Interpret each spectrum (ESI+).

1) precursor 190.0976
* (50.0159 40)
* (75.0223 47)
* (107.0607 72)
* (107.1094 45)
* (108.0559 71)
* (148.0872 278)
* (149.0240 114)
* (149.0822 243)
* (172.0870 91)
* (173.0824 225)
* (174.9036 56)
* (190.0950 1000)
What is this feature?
Losses from the precursor: H2O to 172.0870, C2H2O to 148.0872. Low-mass fragments fit 172.0870 C10H10N3+, 149.0822 C7H9N4+, 148.0872 C8H10N3+, 108.0559 C5H6N3+, 107.0607 C6H7N2+. No confident formula. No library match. It comes off at 556 s.

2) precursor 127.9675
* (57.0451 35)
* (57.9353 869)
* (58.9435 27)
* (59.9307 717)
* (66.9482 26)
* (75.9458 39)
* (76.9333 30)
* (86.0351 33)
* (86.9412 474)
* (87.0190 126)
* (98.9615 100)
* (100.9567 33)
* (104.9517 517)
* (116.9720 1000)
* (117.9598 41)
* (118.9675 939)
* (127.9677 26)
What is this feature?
Likely inorganic or metal-containing ion. Estimated probability 0.80. It comes off at 575 s.

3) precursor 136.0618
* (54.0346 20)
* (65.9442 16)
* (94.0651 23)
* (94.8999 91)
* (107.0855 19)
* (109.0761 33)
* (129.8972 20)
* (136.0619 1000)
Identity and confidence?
Best ion formula, uncertain: C5H6N5+. A better scan would help confirm this. It comes off at 574 s.

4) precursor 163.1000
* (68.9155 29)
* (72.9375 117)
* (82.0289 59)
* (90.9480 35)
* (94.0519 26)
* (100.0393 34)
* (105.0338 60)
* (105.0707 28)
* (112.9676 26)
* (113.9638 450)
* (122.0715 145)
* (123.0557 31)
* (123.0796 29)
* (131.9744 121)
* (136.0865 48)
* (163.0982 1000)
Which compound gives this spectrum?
Low-mass fragments fit 122.0715 C6H8N3+. No confident formula. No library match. It comes off at 565 s.

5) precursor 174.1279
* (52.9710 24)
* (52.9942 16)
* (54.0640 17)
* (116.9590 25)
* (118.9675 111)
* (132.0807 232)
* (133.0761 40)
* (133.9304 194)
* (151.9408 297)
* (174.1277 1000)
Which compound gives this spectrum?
The ion is C12H16N+. A better scan would help confirm this. It comes off at 564 s.

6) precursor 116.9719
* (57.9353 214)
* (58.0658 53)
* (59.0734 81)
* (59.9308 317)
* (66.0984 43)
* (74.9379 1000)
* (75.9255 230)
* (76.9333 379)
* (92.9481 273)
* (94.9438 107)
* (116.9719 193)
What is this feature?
Likely inorganic or metal-containing ion. Estimated probability 0.80. It comes off at 572 s.

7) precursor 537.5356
* (73.0637 49)
* (281.2951 316) C18H37N2+
* (282.2792 1000) C18H36NO+
* (299.3048 233) C18H39N2O+
* (508.0157 69)
Annotation?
[M+H]+ of C34H68N2O2; probably N-[2-(hexadecanoylamino)ethyl]hexadecanamide, CCCCCCCCCCCCCCCC(=O)NCCNC(=O)CCCCCCCCCCCCCCC or a near isomer. Likely class: Fatty Acyls. Estimated probability 0.73. It comes off at 560 s.
Candidates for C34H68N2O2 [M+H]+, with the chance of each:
N-[2-(hexadecanoylamino)ethyl]hexadecanamide, CCCCCCCCCCCCCCCC(=O)NCCNC(=O)CCCCCCCCCCCCCCC (73%)
2-hexyl-N-[2-(2-hexyldecanoylamino)ethyl]decanamide, CCCCCCCCC(CCCCCC)C(=O)NCCNC(=O)C(CCCCCC)CCCCCCCC (4%)
something else (23%)

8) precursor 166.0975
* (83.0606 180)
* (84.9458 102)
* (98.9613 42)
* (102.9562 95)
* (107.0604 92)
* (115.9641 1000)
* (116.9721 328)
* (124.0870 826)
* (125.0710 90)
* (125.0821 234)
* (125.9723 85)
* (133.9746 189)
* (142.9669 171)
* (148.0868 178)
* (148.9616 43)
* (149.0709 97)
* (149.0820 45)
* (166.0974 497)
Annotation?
Best ion formula, uncertain: C8H12N3O+. A better scan would help confirm this. It comes off at 553 s.

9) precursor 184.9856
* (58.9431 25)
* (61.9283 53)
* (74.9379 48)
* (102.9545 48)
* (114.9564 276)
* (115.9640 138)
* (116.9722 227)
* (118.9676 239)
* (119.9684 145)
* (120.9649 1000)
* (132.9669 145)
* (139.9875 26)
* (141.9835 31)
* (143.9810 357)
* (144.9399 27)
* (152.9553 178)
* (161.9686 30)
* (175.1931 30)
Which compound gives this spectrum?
Likely inorganic or metal-containing ion. Estimated probability 0.80. It comes off at 568 s.

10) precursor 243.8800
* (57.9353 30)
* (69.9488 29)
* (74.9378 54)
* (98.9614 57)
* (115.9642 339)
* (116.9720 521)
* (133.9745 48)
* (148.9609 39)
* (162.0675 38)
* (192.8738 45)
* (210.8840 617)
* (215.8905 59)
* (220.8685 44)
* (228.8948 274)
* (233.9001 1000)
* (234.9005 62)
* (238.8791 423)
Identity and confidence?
Likely inorganic or metal-containing ion. Estimated probability 0.80. It comes off at 577 s.

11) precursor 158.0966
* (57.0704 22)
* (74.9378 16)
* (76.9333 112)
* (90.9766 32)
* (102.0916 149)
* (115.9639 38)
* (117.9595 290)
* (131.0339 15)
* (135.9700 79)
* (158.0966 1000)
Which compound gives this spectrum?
Likely inorganic or metal-containing ion. Estimated probability 0.80. It comes off at 556 s.

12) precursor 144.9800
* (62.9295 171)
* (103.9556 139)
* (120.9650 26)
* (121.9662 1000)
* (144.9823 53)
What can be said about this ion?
Likely inorganic or metal-containing ion. A better scan would help confirm this. Estimated probability 0.78. It comes off at 562 s.

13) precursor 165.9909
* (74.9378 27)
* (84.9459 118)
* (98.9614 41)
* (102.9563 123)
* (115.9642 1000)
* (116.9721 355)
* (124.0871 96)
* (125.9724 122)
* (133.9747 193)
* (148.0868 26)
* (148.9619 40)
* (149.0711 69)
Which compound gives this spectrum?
Likely inorganic or metal-containing ion. Estimated probability 0.80. It comes off at 576 s.

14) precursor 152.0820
* (68.0498 50) C4H6N+ (loss of C3H4N2O)
* (70.0655 46) C4H8N+ (loss of C3H2N2O)
* (83.0602 60) C4H7N2+ (loss of C3H3NO)
* (88.0044 394)
* (89.0021 83)
* (97.0096 139)
* (98.0075 44)
* (100.0140 41)
* (110.0715 593) C5H8N3+ (loss of C2H2O)
* (111.0553 60) C5H7N2O+ (loss of C2H3N)
* (111.0669 42)
* (115.9645 52)
* (124.0872 284) C6H10N3+ (loss of CO)
* (133.0752 57)
* (135.0550 173) C7H7N2O+ (loss of NH3)
* (135.0921 42)
* (138.8174 44)
* (152.0818 1000) precursor
Which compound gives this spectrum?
The ion is C7H10N3O+. A better scan would help confirm this. Estimated probability 0.96. It comes off at 567 s.

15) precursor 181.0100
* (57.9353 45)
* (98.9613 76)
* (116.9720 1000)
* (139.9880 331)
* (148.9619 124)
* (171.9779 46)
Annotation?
Likely inorganic or metal-containing ion. Estimated probability 0.80. It comes off at 567 s.

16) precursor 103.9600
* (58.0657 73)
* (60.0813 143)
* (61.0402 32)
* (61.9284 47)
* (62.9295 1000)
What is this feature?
Likely inorganic or metal-containing ion. Estimated probability 0.80. It comes off at 571 s.

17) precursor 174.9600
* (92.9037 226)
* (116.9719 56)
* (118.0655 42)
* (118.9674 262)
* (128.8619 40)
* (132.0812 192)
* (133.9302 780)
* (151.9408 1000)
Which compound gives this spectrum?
Likely inorganic or metal-containing ion. Estimated probability 0.80. It comes off at 574 s.

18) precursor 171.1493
* (55.0547 83) C4H7+
* (72.0447 645) C3H6NO+ (loss of C6H13N)
* (72.9374 27)
* (83.0857 156) C6H11+ (loss of C3H8N2O)
* (89.0711 1000) C3H9N2O+ (loss of C6H10)
* (116.9719 205)
* (139.9879 42)
* (148.9618 25)
* (171.1494 923) precursor
What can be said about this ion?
Tentatively 3-Cyclohexyl-1,1-dimethylurea, CN(C)C(=O)NC1CCCCC1 (C9H18N2O, [M+H]+). Estimated probability 0.58. It comes off at 562 s.
Candidates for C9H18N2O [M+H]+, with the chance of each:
3-Cyclohexyl-1,1-dimethylurea, CN(C)C(=O)NC1CCCCC1 (58%)
something else (42%)

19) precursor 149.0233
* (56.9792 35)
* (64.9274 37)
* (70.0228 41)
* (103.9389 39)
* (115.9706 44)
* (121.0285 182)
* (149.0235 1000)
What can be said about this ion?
The ion is C8H5O3+. It comes off at 581 s.

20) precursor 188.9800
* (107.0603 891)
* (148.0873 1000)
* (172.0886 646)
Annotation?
Likely siloxane background ion. A better scan would help confirm this. Estimated probability 0.91. It comes off at 569 s.

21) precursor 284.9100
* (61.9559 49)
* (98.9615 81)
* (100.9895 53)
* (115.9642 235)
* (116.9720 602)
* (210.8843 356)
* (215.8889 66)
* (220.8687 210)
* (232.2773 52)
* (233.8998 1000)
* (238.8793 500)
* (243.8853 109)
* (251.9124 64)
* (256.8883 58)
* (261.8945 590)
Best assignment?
Likely inorganic or metal-containing ion. Estimated probability 0.80. It comes off at 557 s.

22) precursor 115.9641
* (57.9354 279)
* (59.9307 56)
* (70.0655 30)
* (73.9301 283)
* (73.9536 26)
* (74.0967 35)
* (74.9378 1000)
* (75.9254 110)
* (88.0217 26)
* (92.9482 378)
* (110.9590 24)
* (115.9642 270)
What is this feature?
Likely inorganic or metal-containing ion. Estimated probability 0.80. It comes off at 579 s.

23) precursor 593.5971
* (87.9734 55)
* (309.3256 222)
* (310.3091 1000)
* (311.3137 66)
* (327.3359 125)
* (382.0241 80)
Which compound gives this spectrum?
Best ion formula, uncertain: C38H77N2O2+. This spectrum alone may not be enough to confirm it. It comes off at 579 s.

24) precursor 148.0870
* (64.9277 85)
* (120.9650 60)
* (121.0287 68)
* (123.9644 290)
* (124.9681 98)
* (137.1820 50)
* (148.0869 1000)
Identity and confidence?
Best ion formula, uncertain: C8H10N3+. A better scan would help confirm this. It comes off at 571 s.

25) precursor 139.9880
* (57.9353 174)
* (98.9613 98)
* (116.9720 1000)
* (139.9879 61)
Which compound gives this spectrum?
Likely inorganic or metal-containing ion. Estimated probability 0.80. It comes off at 576 s.

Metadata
Species: Mus musculus
MS platform: Q Exactive
Preparation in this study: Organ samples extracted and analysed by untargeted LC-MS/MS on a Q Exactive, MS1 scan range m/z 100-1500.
Sex: female
Material: liver
Title: ABX 3D Mouse Plates 22-28
